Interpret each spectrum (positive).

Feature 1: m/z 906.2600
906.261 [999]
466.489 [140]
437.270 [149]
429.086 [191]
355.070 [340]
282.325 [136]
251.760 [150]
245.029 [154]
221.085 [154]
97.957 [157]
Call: Reads as siloxane background ion. A better scan would help confirm this. tR 228 s. Energy setting: 21.

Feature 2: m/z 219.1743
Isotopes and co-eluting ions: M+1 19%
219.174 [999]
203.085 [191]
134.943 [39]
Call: Best ion formula, uncertain: C15H23O+. A better scan would help confirm this. tR 228 s. Energy setting: 21.

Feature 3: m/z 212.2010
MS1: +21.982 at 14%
212.201 [999] (precursor)
186.868 [46]
185.151 [47]
154.159 [53] (C10H20N+ loss of C3H6O)
140.143 [214] (C9H18N+ loss of C4H8O)
102.946 [48]
Call: C13H26NO+; most likely C13H25NO as [M+H]+. No structure assigned. tR 228 s. Energy setting: 21.

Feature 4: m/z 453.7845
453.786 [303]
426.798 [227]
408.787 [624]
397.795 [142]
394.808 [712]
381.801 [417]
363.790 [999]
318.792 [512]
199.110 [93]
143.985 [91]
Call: Reads as inorganic or metal-containing ion. tR 228 s. Energy setting: 21.

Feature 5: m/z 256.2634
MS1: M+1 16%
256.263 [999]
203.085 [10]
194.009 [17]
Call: The ion is C16H34NO+. A better scan would help confirm this. tR 229 s. Energy setting: 21.

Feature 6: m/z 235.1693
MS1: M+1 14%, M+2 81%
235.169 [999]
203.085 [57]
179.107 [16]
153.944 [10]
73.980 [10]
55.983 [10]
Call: Best ion formula, uncertain: C15H23O2+. A better scan would help confirm this. tR 229 s. Energy setting: 21.

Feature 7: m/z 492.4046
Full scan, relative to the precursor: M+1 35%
492.402 [118] (precursor)
397.887 [76]
380.289 [82]
310.330 [81]
158.964 [106]
140.138 [81]
102.128 [999] (C6H16N+)
82.023 [72]
Call: Tentatively CCCCCCNC(=O)CCC(C)C1CCC2C3C(O)CC4CC(O)CCC4(C)C3CC(O)C12C or a related isomer (C30H53NO4, [M+H]+). A better scan would help confirm this. tR 229 s. Energy setting: 21.
Candidates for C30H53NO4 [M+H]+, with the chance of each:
- CCCCCCNC(=O)CCC(C)C1CCC2C3C(O)CC4CC(O)CCC4(C)C3CC(O)C12C: 36%
- CCCCCCNC(=O)CCC(C)C1CCC2C3C(O)C(O)C4CC(O)CCC4(C)C3CCC12C (in silico): 5%
- not listed: 59%

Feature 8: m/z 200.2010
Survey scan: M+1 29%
200.201 [999] (precursor)
183.787 [26]
168.836 [24]
163.031 [24]
160.053 [24]
140.143 [243] (C9H18N+ loss of C3H8O)
102.064 [23]
100.076 [25] (C5H10NO+ loss of C7H16)
75.100 [30]
74.096 [27] (C4H12N+ loss of C8H14O)
Call: C12H26NO+; most likely C12H25NO as [M+H]+. No structure assigned. A better scan would help confirm this. tR 229 s. Energy setting: 21.

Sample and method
Organism: Homo sapiens; human cytomegalovirus
Acquired on: Thermo Orbitrap Exploris 240
Study design: Human foreskin fibroblasts infected with HCMV were treated with the viral DNA synthesis inhibitor phosphonoacetic acid or water vehicle. The study tests whether late viral gene expression is required for the increase in phosphatidylcholine lipids seen in infection.
Strain: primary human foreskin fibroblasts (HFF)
Time: 72 hours post infection
Material: cultured primary fibroblast cells
Method: positive mode, reversed phase C18
Treatment: HCMV infection with vehicle (water)
Project: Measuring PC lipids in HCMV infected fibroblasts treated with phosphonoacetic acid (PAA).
